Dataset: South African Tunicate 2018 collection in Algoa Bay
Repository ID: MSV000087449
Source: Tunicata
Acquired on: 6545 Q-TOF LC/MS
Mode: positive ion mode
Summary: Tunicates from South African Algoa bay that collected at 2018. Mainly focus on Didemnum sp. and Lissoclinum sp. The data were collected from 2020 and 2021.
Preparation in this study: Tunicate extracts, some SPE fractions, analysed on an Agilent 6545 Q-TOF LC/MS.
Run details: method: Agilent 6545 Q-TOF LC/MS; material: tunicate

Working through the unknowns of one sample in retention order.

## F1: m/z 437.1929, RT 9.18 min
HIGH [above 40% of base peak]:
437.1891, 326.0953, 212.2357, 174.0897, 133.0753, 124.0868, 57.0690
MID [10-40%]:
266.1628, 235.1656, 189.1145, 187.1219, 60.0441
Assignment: Ion formula probably C24H30NaO6+. This scan alone may not settle the call.

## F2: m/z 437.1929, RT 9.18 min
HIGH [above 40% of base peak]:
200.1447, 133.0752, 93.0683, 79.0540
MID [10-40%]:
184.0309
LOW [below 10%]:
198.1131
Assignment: Ion formula probably C24H30NaO6+. This scan alone may not settle the call. Some main peaks are unassigned, so the spectrum may be mixed.

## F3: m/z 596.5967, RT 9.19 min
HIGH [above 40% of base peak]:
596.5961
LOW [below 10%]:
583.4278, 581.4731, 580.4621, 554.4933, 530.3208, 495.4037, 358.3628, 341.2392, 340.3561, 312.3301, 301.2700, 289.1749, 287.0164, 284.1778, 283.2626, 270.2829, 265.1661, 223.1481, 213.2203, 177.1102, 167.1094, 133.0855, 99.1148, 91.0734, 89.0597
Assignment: Ion formula probably C38H78NO3+. This scan alone may not settle the call.

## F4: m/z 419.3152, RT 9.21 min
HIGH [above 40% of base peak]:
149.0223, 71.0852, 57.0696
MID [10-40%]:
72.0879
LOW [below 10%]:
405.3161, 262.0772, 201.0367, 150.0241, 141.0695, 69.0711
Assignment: Candidate ion formulas, none certain: C26H43O4+ (67% of fragment height). The first would be C26H42O4 as [M+H]+. Assuming C26H43O4+: peaks explained: 149.0223 C8H5O3+, 71.0852 C5H11+, 57.0696 C4H9+.

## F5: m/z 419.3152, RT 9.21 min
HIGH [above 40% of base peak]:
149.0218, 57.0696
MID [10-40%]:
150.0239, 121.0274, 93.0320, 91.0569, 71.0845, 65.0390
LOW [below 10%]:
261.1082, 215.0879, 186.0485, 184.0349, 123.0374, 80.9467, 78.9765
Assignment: C26H43O4+; most likely C26H42O4 as [M+H]+. No structure assigned. Class: Benzene and substituted derivatives. This scan alone may not settle the call. (p = 0.82).
Peak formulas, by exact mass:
- 57.0696 C4H9+
- 65.0390 C5H5+
- 71.0845 C5H11+
- 121.0274 C7H5O2+
- 149.0218 C8H5O3+
Structure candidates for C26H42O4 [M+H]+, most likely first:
- Diisononyl phthalate, CC(C)CCCCCCOC(=O)c1ccccc1C(=O)OCCCCCCC(C)C 0.10
- Octyl decyl phthalate, CCCCCCCCCCOC(=O)c1ccccc1C(=O)OCCCCCCCC 0.07
- Dinonyl phthalate, CCCCCCCCCOC(=O)c1ccccc1C(=O)OCCCCCCCCC 0.05
- 2-(16-methylheptadecoxycarbonyl)benzoic acid, CC(C)CCCCCCCCCCCCCCCOC(=O)c1ccccc1C(=O)O 0.04
- something else 0.74

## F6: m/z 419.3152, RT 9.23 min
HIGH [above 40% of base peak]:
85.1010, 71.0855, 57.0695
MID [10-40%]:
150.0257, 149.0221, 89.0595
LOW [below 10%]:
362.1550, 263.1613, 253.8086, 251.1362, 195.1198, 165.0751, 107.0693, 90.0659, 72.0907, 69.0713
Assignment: Candidate ion formulas, none certain: C26H43O4+ (66% of fragment height). The first would be C26H42O4 as [M+H]+. Assuming C26H43O4+: fragment formulas: 149.0221 C8H5O3+, 107.0693 C4H11O3+, 85.1010 C6H13+, 71.0855 C5H11+, 57.0695 C4H9+. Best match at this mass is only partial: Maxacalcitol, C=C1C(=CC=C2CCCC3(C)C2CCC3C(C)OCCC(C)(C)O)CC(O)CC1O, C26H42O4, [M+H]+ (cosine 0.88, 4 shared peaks).

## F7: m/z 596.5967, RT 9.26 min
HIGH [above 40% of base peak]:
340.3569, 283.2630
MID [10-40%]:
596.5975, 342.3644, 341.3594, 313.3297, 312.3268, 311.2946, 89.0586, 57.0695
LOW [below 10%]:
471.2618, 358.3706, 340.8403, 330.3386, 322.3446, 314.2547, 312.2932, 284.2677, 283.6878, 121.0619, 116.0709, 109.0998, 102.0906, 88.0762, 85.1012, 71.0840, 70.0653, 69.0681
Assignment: Ion formula probably C38H78NO3+. (p = 0.59).
Peak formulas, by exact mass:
- 57.0695 C4H9+
- 70.0653 C4H8N+
- 85.1012 C6H13+
- 88.0762 C4H10NO+
- 102.0906 C5H12NO+
- 109.0998 C8H13+
- 283.2630 C18H35O2+
- 311.2946 C20H39O2+
- 340.3569 C22H46NO+
- 596.5975 C38H78NO3+ precursor

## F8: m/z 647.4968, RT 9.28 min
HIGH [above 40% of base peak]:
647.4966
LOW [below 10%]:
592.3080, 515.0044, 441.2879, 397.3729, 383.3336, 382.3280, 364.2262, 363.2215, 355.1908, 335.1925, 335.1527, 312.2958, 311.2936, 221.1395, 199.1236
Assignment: Ion formula probably C36H68N2NaO6+. This scan alone may not settle the call.

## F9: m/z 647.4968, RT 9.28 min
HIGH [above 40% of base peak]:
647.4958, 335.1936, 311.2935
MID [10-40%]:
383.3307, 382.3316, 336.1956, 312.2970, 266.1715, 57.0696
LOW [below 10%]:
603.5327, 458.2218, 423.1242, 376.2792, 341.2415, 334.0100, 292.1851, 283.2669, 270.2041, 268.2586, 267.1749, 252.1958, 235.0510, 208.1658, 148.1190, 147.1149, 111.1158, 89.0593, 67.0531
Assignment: C36H68N2NaO6+; most likely C36H68N2O6 as [M+Na]+. No structure assigned. (p = 0.77).
Peak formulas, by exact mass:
- 57.0696 C4H9+
- 252.1958 C15H26NO2+
- 266.1715 C13H25NNaO3+
- 311.2935 C20H39O2+
- 376.2792 C21H39NNaO3+
- 382.3316 C23H44NO3+
- 647.4958 C36H68N2NaO6+ precursor

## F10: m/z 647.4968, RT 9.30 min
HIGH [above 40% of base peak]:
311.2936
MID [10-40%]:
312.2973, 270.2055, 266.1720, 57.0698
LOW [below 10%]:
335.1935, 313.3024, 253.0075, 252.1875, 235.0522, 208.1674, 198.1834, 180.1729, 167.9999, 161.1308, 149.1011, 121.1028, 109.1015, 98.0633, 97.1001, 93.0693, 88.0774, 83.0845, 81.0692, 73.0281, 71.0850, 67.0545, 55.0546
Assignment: C36H68N2NaO6+; most likely C36H68N2O6 as [M+Na]+. No structure assigned. This scan alone may not settle the call. (p = 0.73).
Peak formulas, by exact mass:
- 57.0698 C4H9+
- 71.0850 C5H11+
- 73.0281 C3H5O2+
- 81.0692 C6H9+
- 83.0845 C6H11+
- 97.1001 C7H13+
- 109.1015 C8H13+
- 208.1674 C11H23NNaO+
- 266.1720 C13H25NNaO3+
- 270.2055 C15H28NO3+
- 311.2936 C20H39O2+

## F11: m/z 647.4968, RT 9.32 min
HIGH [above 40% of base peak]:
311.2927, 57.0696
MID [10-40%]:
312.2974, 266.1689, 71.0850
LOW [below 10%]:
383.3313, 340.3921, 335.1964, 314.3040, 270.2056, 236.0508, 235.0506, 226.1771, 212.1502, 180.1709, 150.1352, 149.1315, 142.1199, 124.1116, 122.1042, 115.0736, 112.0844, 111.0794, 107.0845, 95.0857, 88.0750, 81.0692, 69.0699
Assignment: C36H68N2NaO6+; most likely C36H68N2O6 as [M+Na]+. No structure assigned. This scan alone may not settle the call. (p = 0.73).
Peak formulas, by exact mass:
- 57.0696 C4H9+
- 71.0850 C5H11+
- 81.0692 C6H9+
- 88.0750 C4H10NO+
- 95.0857 C7H11+
- 107.0845 C8H11+
- 111.0794 C7H11O+
- 124.1116 C8H14N+
- 180.1709 C10H23NNa+
- 236.0508 C9H11NNaO5+
- 270.2056 C15H28NO3+
- 311.2927 C20H39O2+

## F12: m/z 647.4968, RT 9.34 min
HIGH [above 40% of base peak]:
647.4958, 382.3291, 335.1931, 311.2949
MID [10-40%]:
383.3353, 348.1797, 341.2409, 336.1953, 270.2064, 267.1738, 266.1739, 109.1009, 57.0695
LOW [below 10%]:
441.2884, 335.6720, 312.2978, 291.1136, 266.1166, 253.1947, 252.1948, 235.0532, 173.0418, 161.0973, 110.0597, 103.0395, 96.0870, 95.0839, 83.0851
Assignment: C36H68N2NaO6+; most likely C36H68N2O6 as [M+Na]+. No structure assigned. (p = 0.76).
Peak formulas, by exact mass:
- 57.0695 C4H9+
- 103.0395 C4H7O3+
- 109.1009 C8H13+
- 110.0597 C6H8NO+
- 173.0418 C5H10NaO5+
- 252.1948 C15H26NO2+
- 253.1947 C19H25+
- 266.1739 C15H24NO3+
- 267.1738 C19H23O+
- 270.2064 C15H28NO3+
- 311.2949 C20H39O2+
- 335.1931 C16H28N2NaO4+
- 647.4958 C36H68N2NaO6+ precursor

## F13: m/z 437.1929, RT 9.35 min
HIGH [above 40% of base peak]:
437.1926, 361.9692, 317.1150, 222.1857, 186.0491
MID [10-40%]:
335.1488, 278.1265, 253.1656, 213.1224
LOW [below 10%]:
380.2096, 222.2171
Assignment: Ion formula probably C24H30NaO6+. This scan alone may not settle the call.

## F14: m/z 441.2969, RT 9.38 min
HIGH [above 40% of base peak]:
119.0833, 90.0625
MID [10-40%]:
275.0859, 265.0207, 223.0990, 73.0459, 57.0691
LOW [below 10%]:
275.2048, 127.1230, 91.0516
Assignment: Ion formula probably C26H42NaO4+. This scan alone may not settle the call. Some main peaks are unassigned, so the spectrum may be mixed.

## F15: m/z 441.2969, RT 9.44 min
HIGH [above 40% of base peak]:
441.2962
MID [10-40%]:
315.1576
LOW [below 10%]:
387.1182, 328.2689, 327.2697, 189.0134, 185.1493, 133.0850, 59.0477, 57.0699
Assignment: Ion formula probably C26H42NaO4+.

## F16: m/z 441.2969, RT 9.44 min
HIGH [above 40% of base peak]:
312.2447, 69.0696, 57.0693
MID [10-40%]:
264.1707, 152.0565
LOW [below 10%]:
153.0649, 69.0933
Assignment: C26H42NaO4+; most likely C26H42O4 as [M+Na]+. No structure assigned. This scan alone may not settle the call. (p = 0.71).
Peak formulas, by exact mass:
- 57.0693 C4H9+
- 69.0696 C5H9+
- 264.1707 C16H24O3+•
- 312.2447 C22H32O+•
Structure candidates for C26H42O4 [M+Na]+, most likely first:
- Diisononyl phthalate, CC(C)CCCCCCOC(=O)c1ccccc1C(=O)OCCCCCCC(C)C 0.23
- bis(2-ethylheptyl) benzene-1,2-dicarboxylate, CCCCCC(CC)COC(=O)c1ccccc1C(=O)OCC(CC)CCCCC 0.05
- bis(2,5-dimethylheptyl) benzene-1,2-dicarboxylate, CCC(C)CCC(C)COC(=O)c1ccccc1C(=O)OCC(C)CCC(C)CC 0.04
- Bis(3,5,5-trimethylhexyl) phthalate, CC(CCOC(=O)c1ccccc1C(=O)OCCC(C)CC(C)(C)C)CC(C)(C)C 0.04
- CCCCC(CC)CCOC(=O)c1ccccc1C(=O)OCC(C)CCC(C)CC 0.03
- something else 0.61

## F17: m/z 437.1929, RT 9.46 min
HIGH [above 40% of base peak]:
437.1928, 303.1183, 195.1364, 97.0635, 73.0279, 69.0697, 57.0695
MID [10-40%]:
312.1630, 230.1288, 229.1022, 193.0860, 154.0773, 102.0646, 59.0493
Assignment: [M+Na]+ of C24H30O6; best candidate, uncertain: Eplerenone, COC(=O)C1CC2=CC(=O)CCC2(C)C23OC2CC2(C)C(CCC24CCC(=O)O4)C13. This scan alone may not settle the call. (p = 0.52).
Peak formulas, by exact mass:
- 57.0695 C4H9+
- 59.0493 C3H7O+
- 69.0697 C5H9+
- 73.0279 C3H5O2+
- 97.0635 C6H9O+
- 154.0773 C12H10+•
- 193.0860 C11H13O3+
- 195.1364 C12H19O2+
- 230.1288 C15H18O2+•
- 303.1183 C15H20NaO5+
- 437.1928 C24H30NaO6+ precursor
Structure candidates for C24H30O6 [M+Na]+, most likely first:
- Eplerenone, COC(=O)C1CC2=CC(=O)CCC2(C)C23OC2CC2(C)C(CCC24CCC(=O)O4)C13 0.52
- something else 0.48

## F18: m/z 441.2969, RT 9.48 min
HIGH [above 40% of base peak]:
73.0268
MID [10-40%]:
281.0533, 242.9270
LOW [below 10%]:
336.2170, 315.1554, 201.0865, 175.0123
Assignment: Ion formula probably C26H42NaO4+. This scan alone may not settle the call.

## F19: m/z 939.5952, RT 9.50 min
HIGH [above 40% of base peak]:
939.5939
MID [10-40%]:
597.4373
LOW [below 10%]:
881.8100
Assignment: Ion formula probably C56H84NaO10+. This ion alone may not settle the call.
